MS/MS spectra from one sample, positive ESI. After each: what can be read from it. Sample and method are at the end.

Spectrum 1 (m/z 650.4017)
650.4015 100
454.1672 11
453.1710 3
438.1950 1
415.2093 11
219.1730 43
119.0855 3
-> Ranked ion formulas (unconfirmed): C37H57NNaO7+ (score 0.10, explains 68%). Fragments with one fitting formula: 119.0855 C9H11+. tR 0.6 min.

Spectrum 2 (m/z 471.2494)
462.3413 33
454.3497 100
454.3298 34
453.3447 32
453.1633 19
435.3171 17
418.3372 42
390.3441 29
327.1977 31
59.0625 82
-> No annotation. tR 0.9 min.

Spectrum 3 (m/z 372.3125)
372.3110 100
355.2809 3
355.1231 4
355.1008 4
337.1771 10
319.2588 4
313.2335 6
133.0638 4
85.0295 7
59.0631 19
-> Unknown. tR 1.1 min.

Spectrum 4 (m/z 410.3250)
410.3237 58 C24H44NO4+ (precursor)
393.2996 89 C24H41O4+
375.2873 100 C24H39O3+
357.2778 80 C24H37O2+
347.2923 38 C23H39O2+
339.2695 11 C24H35O+
333.2841 27
329.2859 32
315.2765 13
132.1362 11
-> Best ion formula, uncertain: C24H44NO4+. Confidence 0.54. tR 1.2 min.

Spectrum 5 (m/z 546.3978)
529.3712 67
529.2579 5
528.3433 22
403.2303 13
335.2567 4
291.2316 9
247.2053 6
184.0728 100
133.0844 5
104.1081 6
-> Losses from the precursor: NH3 to 529.3712. tR 1.4 min.

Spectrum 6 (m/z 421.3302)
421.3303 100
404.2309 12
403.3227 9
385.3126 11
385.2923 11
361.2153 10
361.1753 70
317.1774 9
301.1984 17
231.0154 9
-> Best ion formula, uncertain: C26H45O4+. tR 1.4 min.

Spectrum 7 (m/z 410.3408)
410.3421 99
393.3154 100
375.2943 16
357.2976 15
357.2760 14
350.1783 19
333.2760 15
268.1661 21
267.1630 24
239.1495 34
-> Losses from the precursor: NH3 to 393.3154. tR 1.5 min.

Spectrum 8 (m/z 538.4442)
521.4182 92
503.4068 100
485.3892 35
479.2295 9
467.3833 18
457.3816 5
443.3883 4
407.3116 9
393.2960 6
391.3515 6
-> Losses from the precursor: NH3 to 521.4182, H2O + NH3 to 503.4068. tR 1.5 min.

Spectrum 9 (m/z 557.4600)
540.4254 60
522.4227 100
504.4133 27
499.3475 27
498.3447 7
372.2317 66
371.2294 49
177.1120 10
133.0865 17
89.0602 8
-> Losses from the precursor: H2O + NH3 to 522.4227. Fragments with one fitting formula: 133.0865 C6H13O3+, 89.0602 C4H9O2+. Possible markers: 133.0865 (polyethylene glycol unit). tR 1.6 min.

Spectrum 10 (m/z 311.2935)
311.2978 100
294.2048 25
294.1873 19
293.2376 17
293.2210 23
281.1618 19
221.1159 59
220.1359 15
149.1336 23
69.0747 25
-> Not annotated. tR 1.8 min.

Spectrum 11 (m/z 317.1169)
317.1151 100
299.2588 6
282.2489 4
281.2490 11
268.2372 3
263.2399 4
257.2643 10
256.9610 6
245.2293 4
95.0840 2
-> No confident match or formula. tR 2.0 min.

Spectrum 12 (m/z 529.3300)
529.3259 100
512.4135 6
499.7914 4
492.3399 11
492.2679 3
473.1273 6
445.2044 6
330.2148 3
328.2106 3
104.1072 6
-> Fragments with one fitting formula: 104.1072 C5H14NO+. Possible markers: 104.1072 (choline). tR 2.0 min.

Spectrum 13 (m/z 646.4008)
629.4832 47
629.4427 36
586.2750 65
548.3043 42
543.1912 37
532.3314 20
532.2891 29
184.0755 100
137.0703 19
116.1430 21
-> Fragments with one fitting formula: 116.1430 C7H18N+. tR 2.0 min.

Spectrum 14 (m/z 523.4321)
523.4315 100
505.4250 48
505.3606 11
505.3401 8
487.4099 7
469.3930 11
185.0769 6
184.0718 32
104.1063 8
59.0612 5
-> Losses from the precursor: 2 H2O to 487.4099. Fragments with one fitting formula: 104.1063 C5H14NO+. Possible markers: 104.1063 (choline). tR 2.0 min.

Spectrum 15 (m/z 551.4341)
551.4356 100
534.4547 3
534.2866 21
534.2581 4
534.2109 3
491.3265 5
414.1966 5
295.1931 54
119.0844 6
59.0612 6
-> Fragments with one fitting formula: 119.0844 C9H11+, 59.0612 C2H7N2+. tR 2.3 min.

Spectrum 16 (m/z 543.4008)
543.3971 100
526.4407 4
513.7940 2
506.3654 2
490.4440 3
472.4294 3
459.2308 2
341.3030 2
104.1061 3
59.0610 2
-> Fragments with one fitting formula: 104.1061 C5H14NO+, 59.0610 C2H7N2+. Possible markers: 104.1061 (choline). tR 2.3 min.

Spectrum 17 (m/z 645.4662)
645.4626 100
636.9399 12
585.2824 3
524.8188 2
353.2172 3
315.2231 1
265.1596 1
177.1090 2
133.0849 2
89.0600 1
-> Fragments with one fitting formula: 89.0600 C4H9O2+. tR 2.7 min.

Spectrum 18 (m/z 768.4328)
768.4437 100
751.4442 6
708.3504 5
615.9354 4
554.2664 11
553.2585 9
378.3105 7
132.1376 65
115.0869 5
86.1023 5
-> Fragments with one fitting formula: 132.1376 C7H18NO+, 115.0869 C5H11N2O+. tR 2.7 min.

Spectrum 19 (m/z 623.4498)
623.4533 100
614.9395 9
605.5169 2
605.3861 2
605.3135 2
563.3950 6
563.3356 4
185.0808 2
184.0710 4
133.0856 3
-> Not annotated. tR 2.8 min.

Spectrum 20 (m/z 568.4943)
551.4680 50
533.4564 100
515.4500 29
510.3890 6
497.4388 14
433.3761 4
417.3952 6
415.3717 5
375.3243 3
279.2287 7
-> Losses from the precursor: NH3 to 551.4680, H2O + NH3 to 533.4564. tR 2.8 min.

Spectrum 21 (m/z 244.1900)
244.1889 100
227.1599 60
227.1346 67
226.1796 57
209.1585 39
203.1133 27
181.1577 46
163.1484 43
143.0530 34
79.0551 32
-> Ion formula C13H26NO3+; adduct and structure open. tR 3.3 min.

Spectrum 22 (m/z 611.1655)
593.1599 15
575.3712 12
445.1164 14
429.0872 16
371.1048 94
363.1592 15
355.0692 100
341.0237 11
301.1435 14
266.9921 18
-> Reads as siloxane background ion. A better scan would help confirm this. Confidence 0.93. tR 3.9 min.

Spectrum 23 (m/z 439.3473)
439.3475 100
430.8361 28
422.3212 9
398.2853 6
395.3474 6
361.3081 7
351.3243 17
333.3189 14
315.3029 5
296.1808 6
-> Losses from the precursor: NH3 to 422.3212. tR 3.9 min.

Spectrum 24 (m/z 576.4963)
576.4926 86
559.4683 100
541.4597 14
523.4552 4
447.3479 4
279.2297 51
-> Losses from the precursor: NH3 to 559.4683, H2O + NH3 to 541.4597. tR 4.1 min.

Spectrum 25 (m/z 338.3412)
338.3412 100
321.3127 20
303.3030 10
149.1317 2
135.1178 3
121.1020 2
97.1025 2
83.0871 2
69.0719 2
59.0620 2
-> Ion formula C22H44NO+; adduct and structure open. A better scan would help confirm this. tR 4.5 min.

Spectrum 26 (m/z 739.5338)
739.5322 100 C39H77N2NaO7P+ (precursor)
721.5854 1
680.4599 21 C36H68NNaO7P+
556.4688 11
184.0741 1 C5H15NO4P+
-> Likely the lipid SM 34:2;O3 (C39H77N2O7P, [M+Na]+). Confidence 0.87. tR 5.0 min.

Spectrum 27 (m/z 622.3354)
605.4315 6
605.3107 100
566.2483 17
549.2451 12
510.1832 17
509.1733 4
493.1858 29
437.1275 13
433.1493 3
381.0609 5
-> Ranked ion formulas (unconfirmed): C36H48NO8+ (score 0.51, explains 51%). Assuming C36H48NO8+: peaks explained: 605.3107 C36H45O8+, 549.2451 C32H37O8+, 493.1858 C28H29O8+, 381.0609 C20H13O8+. Losses from the precursor: NH3 to 605.3107. tR 5.1 min.

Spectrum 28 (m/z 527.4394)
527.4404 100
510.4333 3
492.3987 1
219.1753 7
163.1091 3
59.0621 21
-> Best ion formula, uncertain: C30H59N2O5+. Another ion of the same compound would help confirm this. tR 5.6 min.

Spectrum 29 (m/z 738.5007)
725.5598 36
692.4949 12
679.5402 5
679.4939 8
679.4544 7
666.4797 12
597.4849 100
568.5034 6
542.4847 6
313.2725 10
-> Ion formula C41H73NO8P+; adduct and structure open. tR 6.0 min.

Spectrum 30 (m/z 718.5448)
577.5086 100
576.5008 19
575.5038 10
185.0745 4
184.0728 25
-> Ranked ion formulas (unconfirmed): C39H76NO10+ (score 0.54, explains 88%). The first would be C39H75NO10 as [M+H]+. Assuming C39H76NO10+: fragment formulas: 576.5008 C36H66NO4+, 575.5038 C37H67O4+. tR 6.4 min.

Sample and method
Method: reversed-phase LC-MS positive mode QTOF
Run type: pooled QC
Study: Metabolomics Workbench ST000743 - GNPS - Metabolomics of bariatric weight loss
